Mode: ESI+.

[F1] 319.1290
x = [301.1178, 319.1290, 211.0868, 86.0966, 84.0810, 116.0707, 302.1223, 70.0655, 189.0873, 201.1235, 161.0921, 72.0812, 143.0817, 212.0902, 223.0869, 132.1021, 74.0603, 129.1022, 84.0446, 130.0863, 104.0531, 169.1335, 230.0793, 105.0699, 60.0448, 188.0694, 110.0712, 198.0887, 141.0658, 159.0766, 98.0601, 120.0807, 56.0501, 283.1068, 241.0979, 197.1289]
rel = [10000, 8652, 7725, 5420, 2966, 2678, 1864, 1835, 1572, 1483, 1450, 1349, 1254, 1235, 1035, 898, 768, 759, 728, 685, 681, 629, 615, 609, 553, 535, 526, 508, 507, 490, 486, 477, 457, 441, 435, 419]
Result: Reads as metal adduct ion. It comes off at 0.7 min.

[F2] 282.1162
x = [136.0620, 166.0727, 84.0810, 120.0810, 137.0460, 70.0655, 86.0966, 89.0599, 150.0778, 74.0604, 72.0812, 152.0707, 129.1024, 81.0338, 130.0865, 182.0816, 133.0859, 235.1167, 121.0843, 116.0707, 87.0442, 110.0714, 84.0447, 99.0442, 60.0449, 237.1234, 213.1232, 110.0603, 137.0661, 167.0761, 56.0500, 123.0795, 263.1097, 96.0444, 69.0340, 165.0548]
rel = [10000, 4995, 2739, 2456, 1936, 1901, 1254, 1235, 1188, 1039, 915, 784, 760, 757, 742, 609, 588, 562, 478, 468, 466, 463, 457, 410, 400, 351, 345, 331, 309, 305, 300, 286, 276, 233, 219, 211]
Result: Small ions: 89.0599 C4H9O2+, 86.0966 C5H12N+, 84.0810 C5H10N+, 74.0604 C3H8NO+, 72.0812 C4H10N+, 70.0655 C4H8N+. Commonly read as 84.0810 (lysine or pipecolate immonium), 70.0655 (proline immonium), though other structures fit. No confident formula. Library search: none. It comes off at 0.6 min.

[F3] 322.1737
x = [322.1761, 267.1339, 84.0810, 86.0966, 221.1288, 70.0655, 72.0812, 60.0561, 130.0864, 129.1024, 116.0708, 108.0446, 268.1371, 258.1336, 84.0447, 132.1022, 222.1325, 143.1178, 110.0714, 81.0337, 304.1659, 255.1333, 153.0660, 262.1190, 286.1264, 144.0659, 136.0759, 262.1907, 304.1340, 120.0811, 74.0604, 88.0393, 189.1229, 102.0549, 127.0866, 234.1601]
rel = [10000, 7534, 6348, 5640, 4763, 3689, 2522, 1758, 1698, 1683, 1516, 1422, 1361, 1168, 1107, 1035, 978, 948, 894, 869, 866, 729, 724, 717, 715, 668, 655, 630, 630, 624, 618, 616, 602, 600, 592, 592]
ann = ["precursor", "C13H19N2O4+ (loss of C3H5N)", "C5H10N+", "C5H12N+", "C12H17N2O2+ (loss of C4H7NO2)", "C4H8N+", "C4H10N+", "", "", "", "C5H10NO2+", "C6H6NO+", "", "", "C4H6NO+", "C6H14NO2+ (loss of C10H10N2O2)", "", "C7H15N2O+ (loss of C9H9NO3)", "C5H8N3+", "C5H5O+", "C16H22N3O3+ (loss of H2O)", "C12H19N2O4+ (loss of C4H5N)", "C7H9N2O2+ (loss of C9H15NO2)", "C13H16N3O3+ (loss of C3H8O)", "", "C6H10NO3+ (loss of C10H14N2O)", "C8H10NO+ (loss of C8H14N2O3)", "", "", "", "C3H8NO+", "C3H6NO2+", "C8H17N2O3+ (loss of C8H7NO)", "C4H8NO2+", "C6H11N2O+ (loss of C10H13NO3)", "C13H20N3O+ (loss of C3H4O3)"]
Result: Ion C16H24N3O4+, likely [M+H]+ of C16H23N3O4; structure open. It comes off at 0.7 min.

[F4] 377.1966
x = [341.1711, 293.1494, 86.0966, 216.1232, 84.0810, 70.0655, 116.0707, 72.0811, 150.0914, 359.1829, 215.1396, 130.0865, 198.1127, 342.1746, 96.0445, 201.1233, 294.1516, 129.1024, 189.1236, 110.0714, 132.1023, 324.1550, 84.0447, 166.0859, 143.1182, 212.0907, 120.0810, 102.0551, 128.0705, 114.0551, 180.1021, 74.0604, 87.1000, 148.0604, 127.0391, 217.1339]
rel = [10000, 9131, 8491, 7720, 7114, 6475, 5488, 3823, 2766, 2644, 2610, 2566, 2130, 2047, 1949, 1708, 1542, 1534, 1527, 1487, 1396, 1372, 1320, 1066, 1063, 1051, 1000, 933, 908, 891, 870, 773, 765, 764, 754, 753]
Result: Small ions: 116.0707 C5H10NO2+, 114.0551 C5H8NO2+, 102.0551 C4H8NO2+, 86.0966 C5H12N+, 84.0810 C5H10N+, 84.0447 C4H6NO+, 74.0604 C3H8NO+, 72.0811 C4H10N+, 70.0655 C4H8N+. Commonly read as 86.0966 (leucine or isoleucine immonium), 84.0810 (lysine or pipecolate immonium), 70.0655 (proline immonium), though other structures fit. No confident formula. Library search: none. It comes off at 0.7 min.

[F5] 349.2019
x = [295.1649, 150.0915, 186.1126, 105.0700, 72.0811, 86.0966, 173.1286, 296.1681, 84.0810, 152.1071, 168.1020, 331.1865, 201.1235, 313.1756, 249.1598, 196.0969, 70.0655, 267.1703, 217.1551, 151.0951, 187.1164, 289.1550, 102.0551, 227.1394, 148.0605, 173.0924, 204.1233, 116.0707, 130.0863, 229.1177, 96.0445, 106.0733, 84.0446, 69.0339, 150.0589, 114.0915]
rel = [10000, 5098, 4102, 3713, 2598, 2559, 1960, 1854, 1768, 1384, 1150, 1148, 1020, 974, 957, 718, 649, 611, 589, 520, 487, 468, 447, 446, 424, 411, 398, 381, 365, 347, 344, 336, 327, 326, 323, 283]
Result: Small ions: 105.0700 C8H9+, 86.0966 C5H12N+, 84.0810 C5H10N+, 72.0811 C4H10N+, 70.0655 C4H8N+. Commonly read as 86.0966 (leucine or isoleucine immonium), 84.0810 (lysine or pipecolate immonium), though other structures fit. No confident formula. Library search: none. It comes off at 0.6 min.

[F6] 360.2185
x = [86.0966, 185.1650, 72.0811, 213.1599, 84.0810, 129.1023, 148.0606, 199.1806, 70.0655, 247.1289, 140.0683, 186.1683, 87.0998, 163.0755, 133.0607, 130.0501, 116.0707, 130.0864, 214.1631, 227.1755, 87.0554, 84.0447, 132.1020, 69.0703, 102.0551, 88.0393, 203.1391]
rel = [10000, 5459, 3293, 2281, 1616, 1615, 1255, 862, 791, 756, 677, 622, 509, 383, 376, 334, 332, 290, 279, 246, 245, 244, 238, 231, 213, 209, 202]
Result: Small ions: 86.0966 C5H12N+, 84.0810 C5H10N+, 72.0811 C4H10N+, 70.0655 C4H8N+. Commonly read as 86.0966 (leucine or isoleucine immonium), 84.0810 (lysine or pipecolate immonium), though other structures fit. No confident formula. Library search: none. It comes off at 0.6 min.

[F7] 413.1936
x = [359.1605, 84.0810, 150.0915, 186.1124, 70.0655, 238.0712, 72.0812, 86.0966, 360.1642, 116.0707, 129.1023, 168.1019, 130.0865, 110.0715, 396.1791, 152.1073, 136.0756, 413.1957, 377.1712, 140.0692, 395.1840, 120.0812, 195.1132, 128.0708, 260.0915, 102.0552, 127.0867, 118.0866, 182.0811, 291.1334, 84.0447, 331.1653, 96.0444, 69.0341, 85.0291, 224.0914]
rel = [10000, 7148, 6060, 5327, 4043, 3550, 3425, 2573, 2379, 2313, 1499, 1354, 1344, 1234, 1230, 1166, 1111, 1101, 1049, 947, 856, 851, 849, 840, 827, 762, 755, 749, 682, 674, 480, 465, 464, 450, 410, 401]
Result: Precursor loses 2 H2O to 377.1712, 3 H2O to 359.1605. Small ions: 118.0866 C5H12NO2+, 116.0707 C5H10NO2+, 102.0552 C4H8NO2+, 86.0966 C5H12N+, 84.0810 C5H10N+, 72.0812 C4H10N+, 70.0655 C4H8N+. Commonly read as 86.0966 (leucine or isoleucine immonium), 84.0810 (lysine or pipecolate immonium), 70.0655 (proline immonium), though other structures fit. Candidate ion formulas, none certain: C19H29N2O8+ 0.14. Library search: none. It comes off at 0.7 min.

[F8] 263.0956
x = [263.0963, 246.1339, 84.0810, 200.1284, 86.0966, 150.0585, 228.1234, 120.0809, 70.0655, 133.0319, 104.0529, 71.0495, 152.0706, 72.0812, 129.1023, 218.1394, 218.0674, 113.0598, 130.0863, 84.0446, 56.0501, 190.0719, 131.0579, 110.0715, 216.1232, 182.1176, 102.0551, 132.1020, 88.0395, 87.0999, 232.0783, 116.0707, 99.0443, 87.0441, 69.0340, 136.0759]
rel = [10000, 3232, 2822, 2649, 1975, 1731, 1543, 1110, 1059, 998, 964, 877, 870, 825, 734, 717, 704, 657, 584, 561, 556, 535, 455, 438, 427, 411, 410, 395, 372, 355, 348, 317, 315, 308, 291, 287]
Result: Small ions: 87.0441 C4H7O2+, 84.0810 C5H10N+, 84.0446 C4H6NO+, 72.0812 C4H10N+, 71.0495 C4H7O+, 70.0655 C4H8N+, 69.0340 C4H5O+, 56.0501 C3H6N+. Commonly read as 84.0810 (lysine or pipecolate immonium), 84.0446 (glutamate or glutamine fragment), 70.0655 (proline immonium), though other structures fit. No confident formula. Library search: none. It comes off at 0.6 min.

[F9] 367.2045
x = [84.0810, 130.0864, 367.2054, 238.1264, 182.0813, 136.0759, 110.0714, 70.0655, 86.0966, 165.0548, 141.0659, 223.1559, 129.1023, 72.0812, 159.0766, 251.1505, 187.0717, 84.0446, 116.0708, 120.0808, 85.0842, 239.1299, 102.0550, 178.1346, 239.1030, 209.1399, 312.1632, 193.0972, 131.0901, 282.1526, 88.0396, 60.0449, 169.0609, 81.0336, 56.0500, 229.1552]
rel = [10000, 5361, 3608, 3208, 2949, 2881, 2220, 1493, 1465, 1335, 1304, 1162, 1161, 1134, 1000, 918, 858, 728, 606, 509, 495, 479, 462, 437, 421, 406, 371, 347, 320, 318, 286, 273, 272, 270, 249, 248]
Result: Small ions: 141.0659 C6H9N2O2+, 116.0708 C5H10NO2+, 86.0966 C5H12N+, 84.0810 C5H10N+, 84.0446 C4H6NO+, 72.0812 C4H10N+, 70.0655 C4H8N+. Commonly read as 84.0810 (lysine or pipecolate immonium), though other structures fit. Candidate ion formulas, none certain: C19H31N2O3S+ 0.22. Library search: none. It comes off at 0.6 min.

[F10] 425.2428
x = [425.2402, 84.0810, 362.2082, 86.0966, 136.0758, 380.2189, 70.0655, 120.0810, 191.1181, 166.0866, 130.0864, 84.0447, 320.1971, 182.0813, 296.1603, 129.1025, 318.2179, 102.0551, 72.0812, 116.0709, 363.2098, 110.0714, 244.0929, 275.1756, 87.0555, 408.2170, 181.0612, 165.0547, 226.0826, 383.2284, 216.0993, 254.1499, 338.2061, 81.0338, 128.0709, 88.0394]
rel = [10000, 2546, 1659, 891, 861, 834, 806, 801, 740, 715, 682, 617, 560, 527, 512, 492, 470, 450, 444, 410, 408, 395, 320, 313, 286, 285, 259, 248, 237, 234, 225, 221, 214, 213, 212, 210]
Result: Precursor loses NH3 to 408.2170. Small ions: 116.0709 C5H10NO2+, 102.0551 C4H8NO2+, 88.0394 C3H6NO2+, 87.0555 C3H7N2O+, 86.0966 C5H12N+, 84.0810 C5H10N+, 84.0447 C4H6NO+, 72.0812 C4H10N+, 70.0655 C4H8N+. Commonly read as 86.0966 (leucine or isoleucine immonium), 84.0810 (lysine or pipecolate immonium), 84.0447 (glutamate or glutamine fragment), though other structures fit. No confident formula. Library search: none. It comes off at 0.6 min.

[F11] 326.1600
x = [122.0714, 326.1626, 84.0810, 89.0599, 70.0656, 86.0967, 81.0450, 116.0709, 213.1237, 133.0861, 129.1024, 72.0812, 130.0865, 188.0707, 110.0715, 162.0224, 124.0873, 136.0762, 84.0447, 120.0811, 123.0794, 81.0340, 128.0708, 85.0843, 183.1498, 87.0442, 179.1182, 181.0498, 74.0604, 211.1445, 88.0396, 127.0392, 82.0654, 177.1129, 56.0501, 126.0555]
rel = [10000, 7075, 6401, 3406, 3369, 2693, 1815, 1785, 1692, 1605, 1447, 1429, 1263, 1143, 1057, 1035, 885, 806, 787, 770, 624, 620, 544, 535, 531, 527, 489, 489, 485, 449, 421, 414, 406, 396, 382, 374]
ann = ["", "precursor", "C5H10N+", "C4H9O2+", "C4H8N+", "C5H12N+", "", "C5H10NO2+", "", "C6H13O3+ (loss of C10H11NO3)", "", "C4H10N+", "", "", "", "", "", "C8H10NO+ (loss of C8H14O5)", "C4H6NO+", "", "", "C5H5O+", "C6H10NO2+ (loss of C10H14O4)", "", "", "C4H7O2+", "", "C9H9O4+ (loss of C7H15NO2)", "C3H8NO+", "", "C3H6NO2+", "C6H7O3+ (loss of C10H17NO3)", "C5H8N+", "", "", ""]
Result: Ion C16H24NO6+, likely [M+H]+ of C16H23NO6; structure open. This scan alone may not settle the call. It comes off at 0.7 min.

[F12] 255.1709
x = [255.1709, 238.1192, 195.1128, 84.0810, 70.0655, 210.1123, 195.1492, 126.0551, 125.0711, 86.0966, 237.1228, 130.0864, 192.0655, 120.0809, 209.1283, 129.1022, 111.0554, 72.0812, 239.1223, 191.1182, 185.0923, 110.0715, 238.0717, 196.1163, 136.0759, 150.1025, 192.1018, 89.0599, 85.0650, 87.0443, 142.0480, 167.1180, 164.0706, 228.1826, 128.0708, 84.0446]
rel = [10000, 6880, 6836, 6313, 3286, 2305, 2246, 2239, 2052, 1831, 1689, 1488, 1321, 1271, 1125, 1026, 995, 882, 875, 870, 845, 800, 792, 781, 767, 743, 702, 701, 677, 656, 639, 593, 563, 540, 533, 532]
ann = ["precursor", "", "C10H15N2O2+ (loss of C3H8O)", "C5H10N+ (loss of C8H13NO3)", "C4H8N+ (loss of C9H15NO3)", "C11H16NO3+ (loss of C2H7N)", "C11H19N2O+ (loss of C2H4O2)", "C6H8NO2+ (loss of C7H15NO)", "C6H9N2O+ (loss of C7H14O2)", "C5H12N+ (loss of C8H11NO3)", "", "", "", "", "C11H17N2O2+ (loss of C2H6O)", "", "C5H7N2O+ (loss of C8H16O2)", "C4H10N+ (loss of C9H13NO3)", "", "C11H15N2O+ (loss of C2H8O2)", "C8H13N2O3+ (loss of C5H10)", "", "", "", "C8H10NO+ (loss of C5H13NO2)", "", "C11H14NO2+ (loss of C2H9NO)", "", "C5H9O+ (loss of C8H14N2O2)", "C4H7O2+ (loss of C9H16N2O)", "", "C9H15N2O+ (loss of C4H8O2)", "", "", "C6H10NO2+ (loss of C7H13NO)", "C4H6NO+ (loss of C9H17NO2)"]
Result: Ion formula probably C13H23N2O3+. This spectrum alone may not be enough to confirm it. It comes off at 0.6 min.

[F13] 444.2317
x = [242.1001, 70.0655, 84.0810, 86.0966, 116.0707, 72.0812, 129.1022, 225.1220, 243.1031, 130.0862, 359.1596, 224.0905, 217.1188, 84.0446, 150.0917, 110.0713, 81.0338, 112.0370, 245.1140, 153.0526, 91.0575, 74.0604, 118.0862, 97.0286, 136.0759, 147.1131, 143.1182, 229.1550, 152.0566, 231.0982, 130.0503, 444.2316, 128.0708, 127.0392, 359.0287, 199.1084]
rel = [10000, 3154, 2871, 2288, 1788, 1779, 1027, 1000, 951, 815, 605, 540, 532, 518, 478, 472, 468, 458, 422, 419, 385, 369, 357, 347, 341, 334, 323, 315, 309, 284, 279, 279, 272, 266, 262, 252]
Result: Small ions: 116.0707 C5H10NO2+, 86.0966 C5H12N+, 84.0810 C5H10N+, 84.0446 C4H6NO+, 72.0812 C4H10N+, 70.0655 C4H8N+. Commonly read as 86.0966 (leucine or isoleucine immonium), 84.0810 (lysine or pipecolate immonium), 70.0655 (proline immonium), though other structures fit. No confident formula. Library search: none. It comes off at 0.6 min.

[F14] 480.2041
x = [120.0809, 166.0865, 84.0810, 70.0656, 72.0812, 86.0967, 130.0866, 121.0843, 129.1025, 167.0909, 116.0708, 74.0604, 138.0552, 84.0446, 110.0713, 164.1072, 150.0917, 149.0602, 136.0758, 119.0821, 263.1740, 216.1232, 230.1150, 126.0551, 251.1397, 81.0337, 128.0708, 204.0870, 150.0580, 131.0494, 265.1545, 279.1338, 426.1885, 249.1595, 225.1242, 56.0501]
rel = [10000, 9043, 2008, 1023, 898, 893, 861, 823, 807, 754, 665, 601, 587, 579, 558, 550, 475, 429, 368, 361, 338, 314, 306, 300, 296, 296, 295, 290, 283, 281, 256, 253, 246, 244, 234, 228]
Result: Small ions: 116.0708 C5H10NO2+, 86.0967 C5H12N+, 84.0810 C5H10N+, 84.0446 C4H6NO+, 74.0604 C3H8NO+, 72.0812 C4H10N+, 70.0656 C4H8N+. Commonly read as 84.0810 (lysine or pipecolate immonium), though other structures fit. No confident formula. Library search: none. It comes off at 0.5 min.

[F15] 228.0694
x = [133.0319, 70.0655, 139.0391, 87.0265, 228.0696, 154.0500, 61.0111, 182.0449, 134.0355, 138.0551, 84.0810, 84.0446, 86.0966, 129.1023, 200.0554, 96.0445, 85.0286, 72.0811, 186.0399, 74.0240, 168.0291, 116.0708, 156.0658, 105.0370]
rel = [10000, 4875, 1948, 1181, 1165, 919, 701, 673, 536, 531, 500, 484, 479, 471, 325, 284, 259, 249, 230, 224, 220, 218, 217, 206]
ann = ["C5H9O2S+ (loss of C5H5NO)", "C4H8N+ (loss of C6H6O3S)", "C7H7O3+ (loss of C3H7NS)", "C4H7S+ (loss of C6H7NO3)", "precursor", "C7H8NO3+ (loss of C3H6S)", "C2H5S+ (loss of C8H9NO3)", "", "", "C7H8NO2+ (loss of C3H6OS)", "C5H10N+ (loss of C5H4O3S)", "C4H6NO+ (loss of C6H8O2S)", "", "", "", "", "", "", "", "", "", "", "", ""]
Result: Ion formula probably C10H14NO3S+. It comes off at 0.7 min.
Candidates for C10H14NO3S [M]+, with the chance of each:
  CSCCC(C(=O)O)[n+]1cccc(O)c1 (in silico) (0.17)
  not listed (0.83)

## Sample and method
Species: Mus musculus
Instrument: Q Exactive
Material: feces
Strain: C57BL/6N
Method: C18 UHPLC, Q Exactive, positive mode
Project: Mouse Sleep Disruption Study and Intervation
